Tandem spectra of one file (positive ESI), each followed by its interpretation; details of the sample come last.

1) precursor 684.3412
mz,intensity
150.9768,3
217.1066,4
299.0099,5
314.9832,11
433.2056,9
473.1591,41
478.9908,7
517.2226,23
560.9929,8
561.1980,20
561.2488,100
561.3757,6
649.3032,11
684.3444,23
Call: Ion formula probably C30H54NO16+. This ion alone may not settle the call. Some main peaks are unassigned, so the spectrum may be mixed. It comes off at 0.4 min.

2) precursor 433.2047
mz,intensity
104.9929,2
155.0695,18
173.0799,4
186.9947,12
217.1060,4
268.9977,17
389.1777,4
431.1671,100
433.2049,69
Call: The ion is C20H33O10+. This ion alone may not settle the call. Some main peaks are unassigned, so the spectrum may be mixed. It comes off at 0.4 min.

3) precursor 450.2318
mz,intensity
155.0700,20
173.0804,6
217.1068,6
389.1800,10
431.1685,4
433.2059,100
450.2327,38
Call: Likely 1,4,7,14,17,20-hexaoxacyclohexacosane-8,13,21,26-tetrone, O=C1CCCCC(=O)OCCOCCOC(=O)CCCCC(=O)OCCOCCO1 (C20H32O10, [M+NH4]+). Class: Carboxylic acids and derivatives. It comes off at 0.4 min.
Possible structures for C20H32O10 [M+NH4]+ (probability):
- 1,4,7,14,17,20-hexaoxacyclohexacosane-8,13,21,26-tetrone, O=C1CCCCC(=O)OCCOCCOC(=O)CCCCC(=O)OCCOCCO1 74%
- other 26%

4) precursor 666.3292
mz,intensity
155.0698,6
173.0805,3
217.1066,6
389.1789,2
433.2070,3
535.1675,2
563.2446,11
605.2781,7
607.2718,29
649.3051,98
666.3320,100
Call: Likely formula C30H48O15 ([M+NH4]+, ion C30H52NO15+). Class: Carboxylic acids and derivatives. It comes off at 0.4 min.
Possible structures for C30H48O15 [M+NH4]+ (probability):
- O=C1CCCCC(=O)OCCOCCOC(=O)CCCCC(=O)OCCOCCOC(=O)CCCCC(=O)OCCOCCO1 (in silico) 20%
- other 80%

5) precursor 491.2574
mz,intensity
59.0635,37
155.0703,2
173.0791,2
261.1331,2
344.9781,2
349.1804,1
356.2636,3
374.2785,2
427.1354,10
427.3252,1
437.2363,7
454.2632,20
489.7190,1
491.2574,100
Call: The ion is C22H39N2O10+. This ion alone may not settle the call. It comes off at 0.4 min.

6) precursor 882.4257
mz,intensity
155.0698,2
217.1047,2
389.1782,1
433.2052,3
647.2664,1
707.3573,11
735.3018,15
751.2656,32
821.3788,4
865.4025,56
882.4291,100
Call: Tentatively 1,4,7,14,17,20-hexaoxacyclohexacosane-8,13,21,26-tetrone, O=C1CCCCC(=O)OCCOCCOC(=O)CCCCC(=O)OCCOCCO1 (C20H32O10, [2M+NH4]+). This ion alone may not settle the call. It comes off at 0.5 min.

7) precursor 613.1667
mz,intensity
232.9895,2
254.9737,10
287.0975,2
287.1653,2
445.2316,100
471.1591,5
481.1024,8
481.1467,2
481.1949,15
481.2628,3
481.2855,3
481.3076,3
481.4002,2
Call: Tentative formulas, best first: C26H33N2O13S+ (79% of fragment height). It comes off at 0.5 min.

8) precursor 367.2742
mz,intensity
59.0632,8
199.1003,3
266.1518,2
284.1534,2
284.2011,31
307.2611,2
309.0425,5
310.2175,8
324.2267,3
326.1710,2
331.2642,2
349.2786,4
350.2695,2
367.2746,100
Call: Tentative formulas, best first: C24H35N2O+ (29% of fragment height). It comes off at 0.6 min.

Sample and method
Sample origin: Rattus norvegicus
Study design: Rats received bilateral rotator cuff tears of the supraspinatus muscle. Muscle lipidomes were profiled at 0, 10, 30 and 60 days after surgery to follow changes over time.
Preparation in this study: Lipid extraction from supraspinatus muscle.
Setting: right shoulder
Time: 60 days after surgery
Health: rotator cuff tear
Material: supraspinatus muscle
Title: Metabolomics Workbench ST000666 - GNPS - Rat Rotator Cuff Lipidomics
Keywords: Metabolomics Workbench, ST000666, MS analysis
Accession: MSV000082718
